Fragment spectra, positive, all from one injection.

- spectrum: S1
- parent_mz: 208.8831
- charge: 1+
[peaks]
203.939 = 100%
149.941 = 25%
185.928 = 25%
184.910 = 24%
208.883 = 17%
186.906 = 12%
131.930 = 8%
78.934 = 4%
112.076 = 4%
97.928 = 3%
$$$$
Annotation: Reads as inorganic or metal-containing ion. Retention time: 1.8 min.

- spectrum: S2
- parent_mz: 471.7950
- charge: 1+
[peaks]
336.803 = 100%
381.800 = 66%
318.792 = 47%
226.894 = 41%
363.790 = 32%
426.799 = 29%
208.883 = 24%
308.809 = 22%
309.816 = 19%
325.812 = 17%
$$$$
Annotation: Reads as inorganic or metal-containing ion. Retention time: 2.1 min.

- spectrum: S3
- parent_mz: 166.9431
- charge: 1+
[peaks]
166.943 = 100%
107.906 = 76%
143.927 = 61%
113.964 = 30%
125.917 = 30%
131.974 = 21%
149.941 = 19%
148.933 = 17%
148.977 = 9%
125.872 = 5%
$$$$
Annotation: Reads as inorganic or metal-containing ion. Retention time: 1.3 min.

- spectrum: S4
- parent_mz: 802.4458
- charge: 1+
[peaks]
244.129 = 100% C10H18N3O4+
84.081 = 65% C5H10N+
70.065 = 45% C4H8N+
147.077 = 29% C5H11N2O3+
129.103 = 17% C6H13N2O+
233.129 = 15% C13H17N2O2+
281.198 = 9% C14H25N4O2+
181.135 = 8%
183.149 = 7% C10H19N2O+
245.133 = 6%
$$$$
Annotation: [M+H]+ of C38H59N9O10; a weak lead is CC(NC(=O)C(N)CCCCN)C(=O)NC(C(=O)N1CCCC1C(=O)NC(Cc1ccc(O)cc1)C(=O)N1CCCC1C(=O)NC(CCC(N)=O)C(=O)O)C(C)C or something close to it. Class: Carboxylic acids and derivatives. Retention time: 2.1 min.
Chance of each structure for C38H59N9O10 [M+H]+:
- CC(NC(=O)C(N)CCCCN)C(=O)NC(C(=O)N1CCCC1C(=O)NC(Cc1ccc(O)cc1)C(=O)N1CCCC1C(=O)NC(CCC(N)=O)C(=O)O)C(C)C (0.70)
- other (0.30)

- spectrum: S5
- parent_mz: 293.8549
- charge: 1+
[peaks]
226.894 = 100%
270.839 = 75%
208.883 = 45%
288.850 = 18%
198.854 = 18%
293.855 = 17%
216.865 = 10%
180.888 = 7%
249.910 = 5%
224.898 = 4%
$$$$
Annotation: Reads as inorganic or metal-containing ion. Retention time: 1.6 min.

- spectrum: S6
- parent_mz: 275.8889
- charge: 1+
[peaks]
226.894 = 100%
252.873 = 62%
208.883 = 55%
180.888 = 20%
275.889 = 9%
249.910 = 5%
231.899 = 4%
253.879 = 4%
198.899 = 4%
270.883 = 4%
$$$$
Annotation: Reads as inorganic or metal-containing ion. Retention time: 1.6 min.

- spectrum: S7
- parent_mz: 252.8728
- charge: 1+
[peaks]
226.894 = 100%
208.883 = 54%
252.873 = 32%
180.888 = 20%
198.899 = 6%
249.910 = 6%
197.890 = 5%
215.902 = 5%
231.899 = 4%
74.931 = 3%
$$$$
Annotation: Reads as inorganic or metal-containing ion. Retention time: 1.6 min.

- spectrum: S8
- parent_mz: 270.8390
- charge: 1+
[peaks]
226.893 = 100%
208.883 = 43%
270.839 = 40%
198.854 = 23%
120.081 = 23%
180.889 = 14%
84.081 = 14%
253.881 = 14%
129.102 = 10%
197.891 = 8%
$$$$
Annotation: Reads as inorganic or metal-containing ion. Retention time: 1.5 min.

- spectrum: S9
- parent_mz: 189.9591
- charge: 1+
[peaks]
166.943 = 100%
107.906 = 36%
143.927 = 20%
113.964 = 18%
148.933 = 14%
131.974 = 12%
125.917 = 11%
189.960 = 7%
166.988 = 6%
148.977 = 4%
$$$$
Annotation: Reads as inorganic or metal-containing ion. Retention time: 1.8 min.

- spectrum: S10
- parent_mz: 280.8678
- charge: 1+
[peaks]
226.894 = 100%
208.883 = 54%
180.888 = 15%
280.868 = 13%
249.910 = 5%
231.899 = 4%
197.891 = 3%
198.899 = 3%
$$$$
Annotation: Reads as inorganic or metal-containing ion. Retention time: 1.6 min.

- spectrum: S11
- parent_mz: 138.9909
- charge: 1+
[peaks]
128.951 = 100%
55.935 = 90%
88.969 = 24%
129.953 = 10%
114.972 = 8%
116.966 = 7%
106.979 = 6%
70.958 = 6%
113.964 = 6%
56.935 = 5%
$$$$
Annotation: Reads as inorganic or metal-containing ion. Retention time: 1.9 min.

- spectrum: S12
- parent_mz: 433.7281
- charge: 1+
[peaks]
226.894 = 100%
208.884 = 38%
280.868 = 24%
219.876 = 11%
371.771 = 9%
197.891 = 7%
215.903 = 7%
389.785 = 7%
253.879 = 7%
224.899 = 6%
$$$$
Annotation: Reads as inorganic or metal-containing ion. Retention time: 2.0 min.

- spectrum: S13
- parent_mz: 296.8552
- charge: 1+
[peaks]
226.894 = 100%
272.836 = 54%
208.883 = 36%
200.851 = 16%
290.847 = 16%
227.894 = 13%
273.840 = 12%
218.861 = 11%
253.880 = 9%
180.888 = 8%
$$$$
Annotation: Reads as inorganic or metal-containing ion. Retention time: 1.5 min.

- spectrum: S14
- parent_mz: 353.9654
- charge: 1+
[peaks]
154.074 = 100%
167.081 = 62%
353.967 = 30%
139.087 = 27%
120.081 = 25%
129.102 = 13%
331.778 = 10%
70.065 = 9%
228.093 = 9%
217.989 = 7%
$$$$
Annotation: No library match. No confident formula. Low-mass fragments fit 139.087 C7H11N2O+, 129.102 C6H13N2O+, 120.081 C8H10N+, 70.065 C4H8N+. Commonly read as 120.081 (phenylalanine immonium), though other structures fit. Retention time: 2.1 min.

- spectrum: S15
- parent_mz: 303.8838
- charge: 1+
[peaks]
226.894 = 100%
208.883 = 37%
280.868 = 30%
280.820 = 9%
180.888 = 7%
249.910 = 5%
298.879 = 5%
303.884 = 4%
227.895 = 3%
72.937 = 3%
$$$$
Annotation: Reads as inorganic or metal-containing ion. Retention time: 1.8 min.

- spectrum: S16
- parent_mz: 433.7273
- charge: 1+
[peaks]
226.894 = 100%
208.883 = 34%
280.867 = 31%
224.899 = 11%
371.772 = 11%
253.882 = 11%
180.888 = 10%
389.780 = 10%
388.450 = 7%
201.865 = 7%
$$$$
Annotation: Reads as inorganic or metal-containing ion. Retention time: 1.5 min.

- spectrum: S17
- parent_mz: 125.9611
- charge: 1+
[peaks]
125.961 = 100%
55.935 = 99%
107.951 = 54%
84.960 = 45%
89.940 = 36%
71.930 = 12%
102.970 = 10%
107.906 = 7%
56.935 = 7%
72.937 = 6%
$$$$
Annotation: Reads as inorganic or metal-containing ion. Retention time: 1.9 min.

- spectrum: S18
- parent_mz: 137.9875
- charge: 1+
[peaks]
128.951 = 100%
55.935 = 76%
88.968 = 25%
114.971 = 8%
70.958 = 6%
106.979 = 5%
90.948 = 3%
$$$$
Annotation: Reads as inorganic or metal-containing ion. Retention time: 2.2 min.

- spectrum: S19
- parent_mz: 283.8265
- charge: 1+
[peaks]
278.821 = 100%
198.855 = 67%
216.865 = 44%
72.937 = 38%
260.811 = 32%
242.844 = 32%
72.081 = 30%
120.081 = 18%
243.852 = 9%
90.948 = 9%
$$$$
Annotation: Reads as inorganic or metal-containing ion. Retention time: 1.9 min.

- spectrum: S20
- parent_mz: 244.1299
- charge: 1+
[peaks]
70.066 = 100% C4H8N+
147.076 = 53% C5H11N2O3+ loss of C5H7NO
181.097 = 46% C9H13N2O2+ loss of CH5NO2
244.129 = 39% precursor
221.905 = 26%
130.050 = 21% C5H8NO3+
227.103 = 11% C10H15N2O4+ loss of NH3
84.081 = 11% C5H10N+
200.852 = 7%
130.086 = 6% C6H12NO2+
$$$$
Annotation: [M+H]+ of C10H17N3O4; probably Pro-Gln, NC(=O)CCC(NC(=O)C1CCCN1)C(=O)O or a near isomer. Retention time: 2.1 min.
Chance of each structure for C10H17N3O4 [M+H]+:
- Pro-Gln, NC(=O)CCC(NC(=O)C1CCCN1)C(=O)O (0.79)
- other (0.21)

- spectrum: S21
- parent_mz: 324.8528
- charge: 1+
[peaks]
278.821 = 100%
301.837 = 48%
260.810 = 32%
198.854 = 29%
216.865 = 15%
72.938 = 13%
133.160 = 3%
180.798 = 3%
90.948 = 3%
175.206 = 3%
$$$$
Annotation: Reads as inorganic or metal-containing ion. Retention time: 1.7 min.

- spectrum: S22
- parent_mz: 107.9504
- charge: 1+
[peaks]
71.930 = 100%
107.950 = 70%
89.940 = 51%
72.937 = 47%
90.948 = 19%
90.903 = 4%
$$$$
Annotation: Reads as inorganic or metal-containing ion. Retention time: 1.6 min.

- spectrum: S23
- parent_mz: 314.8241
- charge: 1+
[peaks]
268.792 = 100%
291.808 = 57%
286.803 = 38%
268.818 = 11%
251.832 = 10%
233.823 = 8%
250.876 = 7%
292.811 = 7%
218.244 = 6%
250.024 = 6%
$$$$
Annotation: Reads as inorganic or metal-containing ion. Retention time: 1.7 min.

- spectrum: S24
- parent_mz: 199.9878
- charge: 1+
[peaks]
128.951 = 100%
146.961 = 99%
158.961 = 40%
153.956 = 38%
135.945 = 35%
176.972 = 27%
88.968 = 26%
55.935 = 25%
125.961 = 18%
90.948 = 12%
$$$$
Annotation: Reads as inorganic or metal-containing ion. Retention time: 1.6 min.

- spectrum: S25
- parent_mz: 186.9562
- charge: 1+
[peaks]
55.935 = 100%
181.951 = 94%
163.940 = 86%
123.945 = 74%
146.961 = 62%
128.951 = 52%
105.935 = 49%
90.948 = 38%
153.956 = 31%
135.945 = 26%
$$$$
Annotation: Reads as inorganic or metal-containing ion. Retention time: 1.7 min.

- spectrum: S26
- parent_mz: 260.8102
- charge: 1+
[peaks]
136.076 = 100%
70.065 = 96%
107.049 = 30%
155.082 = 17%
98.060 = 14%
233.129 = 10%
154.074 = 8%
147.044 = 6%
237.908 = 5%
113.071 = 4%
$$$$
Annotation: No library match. No confident formula. Retention time: 1.4 min.

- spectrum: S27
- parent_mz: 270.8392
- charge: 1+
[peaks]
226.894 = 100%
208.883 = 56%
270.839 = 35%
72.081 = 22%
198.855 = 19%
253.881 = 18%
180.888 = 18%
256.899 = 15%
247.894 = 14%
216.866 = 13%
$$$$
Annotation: Reads as inorganic or metal-containing ion. Retention time: 2.0 min.

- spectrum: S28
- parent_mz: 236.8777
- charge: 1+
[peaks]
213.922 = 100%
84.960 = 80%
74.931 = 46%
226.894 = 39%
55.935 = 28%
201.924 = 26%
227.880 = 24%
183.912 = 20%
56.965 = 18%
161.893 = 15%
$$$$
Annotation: Reads as inorganic or metal-containing ion. Retention time: 1.6 min.

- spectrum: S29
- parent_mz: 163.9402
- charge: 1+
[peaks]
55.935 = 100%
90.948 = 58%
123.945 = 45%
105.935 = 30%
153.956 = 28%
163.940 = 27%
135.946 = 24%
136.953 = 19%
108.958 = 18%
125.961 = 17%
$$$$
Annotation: Reads as inorganic or metal-containing ion. Retention time: 1.8 min.

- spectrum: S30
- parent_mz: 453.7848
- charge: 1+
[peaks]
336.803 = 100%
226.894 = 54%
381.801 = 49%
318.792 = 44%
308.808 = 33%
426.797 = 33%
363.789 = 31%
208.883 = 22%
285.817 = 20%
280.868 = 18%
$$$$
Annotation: Reads as inorganic or metal-containing ion. Retention time: 1.8 min.

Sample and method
Source given for the study: Bacteria
Mass spectrometer: Q Exactive
Preparation in this study: Methanol extraction of cultures; C18 reversed-phase UHPLC, Thermo Q Exactive, positive polarity data-dependent LC-MS/MS.
Study design: Cheese-associated bacterial cultures were grown under different levels of iron limitation, with and without added iron, and extracted with methanol to look for siderophores. Cultures of two isolates and a CCA medium series are compared across dilution levels of the medium.
Sample: strain: JB232
Title: Cheese culture extracts 20190516
MassIVE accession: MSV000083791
